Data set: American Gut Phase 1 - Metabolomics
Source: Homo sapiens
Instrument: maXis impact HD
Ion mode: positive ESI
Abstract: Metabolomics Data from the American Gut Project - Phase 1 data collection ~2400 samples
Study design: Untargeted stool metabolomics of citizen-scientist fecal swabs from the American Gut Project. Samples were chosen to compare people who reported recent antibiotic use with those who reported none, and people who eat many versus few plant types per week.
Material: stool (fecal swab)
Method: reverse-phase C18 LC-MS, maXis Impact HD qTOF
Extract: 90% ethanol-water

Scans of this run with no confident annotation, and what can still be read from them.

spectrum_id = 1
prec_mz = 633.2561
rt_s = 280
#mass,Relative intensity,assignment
633.2555,1.00,C33H37N4O9+ precursor
299.1383,0.47,C17H19N2O3+
300.1415,0.09,
429.1656,0.08,C22H25N2O7+
427.1484,0.06,C22H23N2O7+
255.1117,0.05,C15H15N2O2+
327.1354,0.04,
225.0992,0.04,
271.1425,0.04,C16H19N2O2+
286.1304,0.03,
227.1171,0.03,C14H15N2O+
205.0954,0.03,
283.1056,0.03,C16H15N2O3+
299.1014,0.03,C16H15N2O4+
285.1193,0.02,C11H17N4O5+
267.1155,0.02,C21H15+
301.1221,0.02,
273.1231,0.02,C15H17N2O3+
428.1542,0.02,
162.0917,0.02,C10H12NO+
240.1212,0.02,
190.0845,0.02,
229.0962,0.02,
257.1296,0.02,
239.1164,0.02,
317.1194,0.02,
284.1143,0.02,
253.0996,0.02,
187.0889,0.02,
271.1051,0.02,
203.0806,0.01,
212.0935,0.01,
328.1411,0.01,
430.1653,0.01,
281.1305,0.01,
326.1253,0.01,
//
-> Ion formula probably C33H37N4O9+. (p = 0.66)

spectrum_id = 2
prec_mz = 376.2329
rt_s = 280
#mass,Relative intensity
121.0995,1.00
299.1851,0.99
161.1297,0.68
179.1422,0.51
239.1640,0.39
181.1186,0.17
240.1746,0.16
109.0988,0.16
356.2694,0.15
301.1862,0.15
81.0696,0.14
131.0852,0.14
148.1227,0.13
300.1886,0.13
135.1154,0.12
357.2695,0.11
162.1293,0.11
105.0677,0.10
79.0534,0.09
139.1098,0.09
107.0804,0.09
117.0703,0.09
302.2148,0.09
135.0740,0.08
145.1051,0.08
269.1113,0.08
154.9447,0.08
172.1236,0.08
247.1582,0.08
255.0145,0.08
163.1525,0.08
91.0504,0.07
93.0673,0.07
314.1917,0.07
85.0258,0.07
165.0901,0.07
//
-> Ion C18H34NO7+, likely [M+NH4]+ of C18H30O7; structure open.

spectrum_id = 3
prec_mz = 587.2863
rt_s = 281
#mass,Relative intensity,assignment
587.2869,1.00,C33H39N4O6+ precursor
299.1371,0.80,C17H19N2O3+
585.2743,0.41,
584.2578,0.22,
300.1415,0.17,
298.1266,0.11,
297.1219,0.10,C17H17N2O3+
583.2512,0.10,
301.1526,0.07,C17H21N2O3+
273.1239,0.06,C15H17N2O3+
240.1184,0.06,C7H18N3O6+
253.1278,0.05,C11H17N4O3+
464.2177,0.05,C26H30N3O5+ (loss of C7H9NO)
177.1154,0.05,
281.1302,0.05,C22H17+
284.1190,0.05,
585.2214,0.05,
436.1979,0.05,
357.2795,0.04,
256.1210,0.04,
288.1563,0.04,
202.9196,0.04,
302.1545,0.04,C21H20NO+
187.1461,0.04,
225.1112,0.04,C12H17O4+
227.1169,0.04,C14H15N2O+
269.1239,0.04,C11H17N4O4+
343.1617,0.04,C14H23N4O6+
229.1370,0.04,
334.1971,0.04,C14H28N3O6+
239.1211,0.03,
155.0864,0.03,
210.1101,0.03,
221.1393,0.03,
345.1978,0.03,
388.2531,0.03,
//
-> Ion formula probably C33H39N4O6+. Class: Tetrapyrroles and derivatives. (p = 0.82).
Possible structures for C33H38N4O6 [M+H]+ (probability): CC=C1C(=Cc2[nH]c(C=c3[nH]c(=CC4=NC(=O)C(CC)=C4C)c(C)c3CCC(=O)O)c(CCC(=O)O)c2C)N=C(O)C1C: 0.15 | C=CC1=C(C)C(=Cc2[nH]c(Cc3[nH]c(C=C4NC(=O)C(C=C)=C4C)c(C)c3CCC(O)O)c(CCC(=O)O)c2C)NC1=O: 0.04 | something else: 0.81

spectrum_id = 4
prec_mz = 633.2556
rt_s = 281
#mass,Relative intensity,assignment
633.2560,1.00,C33H37N4O9+ precursor
299.1386,0.40,C17H19N2O3+
300.1418,0.08,
429.1659,0.06,C22H25N2O7+
427.1523,0.06,C27H23O5+
255.1102,0.05,C12H17NO5+•
327.1322,0.05,C18H19N2O4+
271.1436,0.04,C16H19N2O2+
225.1006,0.04,C14H13N2O+
301.1145,0.03,C11H17N4O6+
317.1133,0.03,C16H17N2O5+
239.1201,0.03,
301.1516,0.03,
289.1147,0.03,C10H17N4O6+
241.1309,0.03,
286.1316,0.03,C19H16N3+
302.1194,0.03,C8H20N3O9+
383.1589,0.02,C21H23N2O5+
271.1046,0.02,
285.1223,0.02,C16H17N2O3+
283.1069,0.02,C16H15N2O3+
287.1346,0.02,
430.1693,0.02,
257.1269,0.02,C15H17N2O2+
326.1306,0.02,
205.0968,0.02,C11H13N2O2+
411.1649,0.02,
240.1253,0.02,
253.1338,0.02,C16H17N2O+
227.1180,0.02,C14H15N2O+
212.1282,0.02,C11H18NO3+
297.1223,0.02,C17H17N2O3+
226.1085,0.02,
241.0985,0.02,
224.0979,0.02,
582.2567,0.02,
//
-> Ion formula probably C33H37N4O9+. (p = 0.66)

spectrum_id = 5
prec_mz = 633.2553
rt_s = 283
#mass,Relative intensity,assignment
633.2549,1.00,C33H37N4O9+ precursor
299.1375,0.42,C17H19N2O3+
583.2555,0.17,
459.3442,0.17,
582.2454,0.15,
301.1531,0.14,C17H21N2O3+
401.3397,0.14,
133.0836,0.11,
411.1528,0.09,
300.1422,0.08,
427.1411,0.07,C24H19N4O4+
383.3297,0.07,
419.3618,0.07,
301.1205,0.07,
315.1366,0.07,C22H19O2+
438.3625,0.07,
402.3470,0.07,
285.1261,0.06,C21H17O+
190.0886,0.06,
162.1026,0.05,C9H12N3+
271.1145,0.05,C8H19N2O8+
297.1208,0.05,C14H19NO6+•
584.2556,0.05,
253.1318,0.05,C16H17N2O+
327.1266,0.05,
630.4210,0.05,
213.1007,0.05,C13H13N2O+
239.1175,0.05,C15H15N2O+
286.1286,0.05,C13H20NO6+
210.1139,0.05,C14H14N2+•
255.1110,0.05,C15H15N2O2+
365.3212,0.04,
615.2478,0.04,
399.1656,0.04,
197.1024,0.04,
225.1014,0.04,C14H13N2O+
//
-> Ion formula probably C33H37N4O9+. This spectrum alone may not be enough to confirm it. (p = 0.59)

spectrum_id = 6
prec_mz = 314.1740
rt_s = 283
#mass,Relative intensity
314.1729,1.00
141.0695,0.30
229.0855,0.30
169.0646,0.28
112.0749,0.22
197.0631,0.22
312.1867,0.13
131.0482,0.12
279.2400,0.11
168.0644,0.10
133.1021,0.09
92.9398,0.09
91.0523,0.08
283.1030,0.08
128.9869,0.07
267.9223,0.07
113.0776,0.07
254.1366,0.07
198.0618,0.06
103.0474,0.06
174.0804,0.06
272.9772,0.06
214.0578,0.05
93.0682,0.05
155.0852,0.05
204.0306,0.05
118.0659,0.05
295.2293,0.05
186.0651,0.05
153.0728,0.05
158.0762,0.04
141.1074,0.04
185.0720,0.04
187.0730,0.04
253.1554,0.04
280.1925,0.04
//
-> Ion formula probably C19H24NO3+.

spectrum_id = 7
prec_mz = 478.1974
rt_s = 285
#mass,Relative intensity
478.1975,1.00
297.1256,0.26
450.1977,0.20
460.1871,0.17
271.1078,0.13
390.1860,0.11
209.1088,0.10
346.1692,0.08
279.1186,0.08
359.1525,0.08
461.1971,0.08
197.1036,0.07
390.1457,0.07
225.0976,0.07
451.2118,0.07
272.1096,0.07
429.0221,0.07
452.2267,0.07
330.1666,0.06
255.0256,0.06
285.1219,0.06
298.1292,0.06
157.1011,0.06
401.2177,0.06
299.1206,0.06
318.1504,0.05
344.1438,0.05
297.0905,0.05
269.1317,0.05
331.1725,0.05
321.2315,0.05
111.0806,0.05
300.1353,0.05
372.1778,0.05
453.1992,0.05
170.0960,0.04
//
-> Ion formula probably C26H28N3O6+.

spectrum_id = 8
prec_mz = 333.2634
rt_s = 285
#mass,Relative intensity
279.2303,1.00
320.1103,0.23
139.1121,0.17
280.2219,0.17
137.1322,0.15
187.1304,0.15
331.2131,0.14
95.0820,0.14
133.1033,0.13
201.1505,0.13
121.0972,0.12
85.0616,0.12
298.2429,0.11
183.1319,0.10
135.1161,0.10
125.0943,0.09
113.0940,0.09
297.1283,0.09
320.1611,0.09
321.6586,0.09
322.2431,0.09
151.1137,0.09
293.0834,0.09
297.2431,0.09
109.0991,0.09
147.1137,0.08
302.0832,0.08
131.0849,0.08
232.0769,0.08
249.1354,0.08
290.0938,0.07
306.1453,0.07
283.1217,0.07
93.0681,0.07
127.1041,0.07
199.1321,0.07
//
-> Ion formula probably C18H37O5+.

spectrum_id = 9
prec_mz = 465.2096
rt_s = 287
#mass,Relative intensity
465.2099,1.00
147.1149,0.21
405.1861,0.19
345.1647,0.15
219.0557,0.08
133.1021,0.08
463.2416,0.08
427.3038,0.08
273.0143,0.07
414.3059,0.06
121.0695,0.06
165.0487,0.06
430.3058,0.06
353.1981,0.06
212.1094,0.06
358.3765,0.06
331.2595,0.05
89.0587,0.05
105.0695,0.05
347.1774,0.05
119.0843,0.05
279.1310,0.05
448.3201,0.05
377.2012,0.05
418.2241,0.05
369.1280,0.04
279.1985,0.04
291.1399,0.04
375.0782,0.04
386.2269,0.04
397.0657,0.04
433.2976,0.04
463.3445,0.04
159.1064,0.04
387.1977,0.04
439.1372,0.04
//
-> Ion formula probably C22H34NaO9+. This scan alone may not settle the call.

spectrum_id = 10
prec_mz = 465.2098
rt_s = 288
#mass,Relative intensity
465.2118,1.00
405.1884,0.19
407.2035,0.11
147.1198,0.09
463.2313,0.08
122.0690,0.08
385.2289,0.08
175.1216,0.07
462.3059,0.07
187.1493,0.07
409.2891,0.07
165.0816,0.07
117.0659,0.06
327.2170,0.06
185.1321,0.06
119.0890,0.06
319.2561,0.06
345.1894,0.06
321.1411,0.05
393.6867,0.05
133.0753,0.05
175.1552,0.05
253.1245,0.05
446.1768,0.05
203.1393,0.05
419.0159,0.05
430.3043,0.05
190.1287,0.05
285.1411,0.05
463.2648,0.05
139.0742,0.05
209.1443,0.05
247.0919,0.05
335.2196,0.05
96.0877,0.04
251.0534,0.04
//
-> Ion formula probably C22H34NaO9+. This scan alone may not settle the call.

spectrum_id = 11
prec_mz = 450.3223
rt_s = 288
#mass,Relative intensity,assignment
414.3008,1.00,C26H40NO3+ (loss of 2 H2O)
415.3008,0.19,
135.1172,0.17,C10H15+
432.3073,0.16,C26H42NO4+ (loss of H2O)
175.1463,0.14,
430.2982,0.12,
313.1931,0.11,
147.1160,0.09,C11H15+
339.2664,0.08,C24H35O+ (loss of C2H9NO4)
149.1313,0.06,C11H17+
173.1315,0.06,C13H17+
133.1030,0.06,
400.1541,0.06,
346.1435,0.06,
185.1288,0.05,
321.2547,0.05,
337.2477,0.04,
398.2628,0.04,
322.2532,0.04,C23H32N+ (loss of C3H12O5)
416.3102,0.04,
145.1008,0.04,C11H13+
412.2887,0.04,
431.2901,0.04,
340.2661,0.04,
203.1358,0.04,
429.2007,0.04,
194.1271,0.04,
146.1089,0.04,
413.2546,0.04,
333.0045,0.04,
153.0606,0.04,
200.1419,0.04,
215.1759,0.03,
241.1598,0.03,
147.0715,0.03,
211.2100,0.03,
//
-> Ion C26H44NO5+, likely [M+H]+ of C26H43NO5; structure open. (p = 0.97).
Possible structures for C26H43NO5 [M+H]+ (probability): glycodeoxycholic acid, CC(CCC(=O)NCC(=O)O)C1CCC2C3CCC4CC(O)CCC4(C)C3CC(O)C12C: 0.30 | Glycohyodeoxycholic acid, CC(CCC(=O)NCC(=O)O)C1CCC2C3CC(O)C4CC(O)CCC4(C)C3CCC12C: 0.07 | something else: 0.63

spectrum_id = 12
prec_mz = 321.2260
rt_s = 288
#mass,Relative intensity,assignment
171.1370,1.00,C10H19O2+ (piece *CCOC(=O)CCCCCCC)
172.1413,0.11,
123.1166,0.06,C9H15+ (loss of C7H18O6)
85.0648,0.05,C5H9O+
301.1501,0.03,
256.8884,0.03,
145.0591,0.03,
128.1128,0.03,
221.9807,0.03,
319.1823,0.02,
181.0449,0.02,
283.0730,0.02,
297.1214,0.02,
221.1813,0.02,
81.0671,0.02,
171.0140,0.02,
//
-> [M+H]+ of C16H32O6, probably 2-[2-[2-(2-hydroxyethoxy)ethoxy]ethoxy]ethyl octanoate, CCCCCCCC(=O)OCCOCCOCCOCCO. Class: Fatty Acyls. This scan alone may not settle the call. (p = 0.74).
Possible structures for C16H32O6 [M+H]+ (probability): 2-[2-[2-(2-hydroxyethoxy)ethoxy]ethoxy]ethyl octanoate, CCCCCCCC(=O)OCCOCCOCCOCCO: 0.74 | something else: 0.26

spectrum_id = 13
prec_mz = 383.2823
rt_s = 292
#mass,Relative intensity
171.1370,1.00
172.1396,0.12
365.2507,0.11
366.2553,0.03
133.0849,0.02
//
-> Formula candidates: C20H39N4OS+ 0.38; C23H35N4O+ 0.20.

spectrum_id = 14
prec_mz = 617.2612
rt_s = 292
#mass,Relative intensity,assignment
617.2585,1.00,C33H37N4O8+ precursor
299.1373,0.57,C17H19N2O3+
283.1060,0.16,C16H15N2O3+
255.1107,0.12,C15H15N2O2+
301.1176,0.10,C16H17N2O4+
427.1498,0.07,C22H23N2O7+ (loss of C11H14N2O)
300.1331,0.07,C16H18N3O3+
227.1157,0.06,
239.1147,0.05,
174.0889,0.05,
284.1183,0.04,C19H14N3+
211.0874,0.04,C13H11N2O+
271.1393,0.04,
384.3320,0.04,
331.9559,0.04,
256.1177,0.04,C12H18NO5+
287.9463,0.03,
302.1213,0.03,
540.0176,0.03,
337.1288,0.03,
327.1374,0.03,C23H19O2+
212.0939,0.03,
475.9991,0.02,
198.1127,0.02,C10H16NO3+
477.9790,0.02,
210.0910,0.02,C14H12NO+
317.1482,0.02,C17H21N2O4+
226.1053,0.02,
297.1250,0.02,
254.1088,0.02,
287.1356,0.02,
290.9268,0.02,
285.1289,0.02,
414.9642,0.02,
131.0839,0.02,
227.9292,0.02,
//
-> Ion C33H37N4O8+, likely [M+H]+ of C33H36N4O8; structure open. Class: Tetrapyrroles and derivatives. This scan alone may not settle the call. (p = 0.84)

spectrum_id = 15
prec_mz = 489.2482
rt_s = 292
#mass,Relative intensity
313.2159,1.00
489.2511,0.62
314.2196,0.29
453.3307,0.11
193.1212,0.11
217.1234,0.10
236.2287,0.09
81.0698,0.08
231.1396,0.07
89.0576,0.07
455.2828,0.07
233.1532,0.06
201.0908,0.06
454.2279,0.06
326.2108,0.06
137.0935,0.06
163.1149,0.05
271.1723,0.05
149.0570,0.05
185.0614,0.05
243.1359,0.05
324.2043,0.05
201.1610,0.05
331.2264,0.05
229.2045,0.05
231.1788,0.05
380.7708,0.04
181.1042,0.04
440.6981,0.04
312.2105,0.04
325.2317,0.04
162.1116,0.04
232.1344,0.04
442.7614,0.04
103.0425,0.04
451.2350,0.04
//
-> Losses from the precursor: C6H8O6 to 313.2159. Fragments with one fitting formula: 81.0698 C6H9+.

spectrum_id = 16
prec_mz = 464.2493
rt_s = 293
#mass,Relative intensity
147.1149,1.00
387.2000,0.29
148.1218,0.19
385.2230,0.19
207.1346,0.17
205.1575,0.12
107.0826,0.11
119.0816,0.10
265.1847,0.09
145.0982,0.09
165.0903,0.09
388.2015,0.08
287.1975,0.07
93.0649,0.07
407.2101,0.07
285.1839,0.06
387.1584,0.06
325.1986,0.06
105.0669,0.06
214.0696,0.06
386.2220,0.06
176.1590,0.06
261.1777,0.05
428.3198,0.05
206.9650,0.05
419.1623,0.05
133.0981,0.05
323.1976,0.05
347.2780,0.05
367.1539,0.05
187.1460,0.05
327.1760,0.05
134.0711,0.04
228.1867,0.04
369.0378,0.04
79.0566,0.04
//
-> Ion formula probably C21H38NO10+. This scan alone may not settle the call. Much of the strong signal is not assigned to this ion.
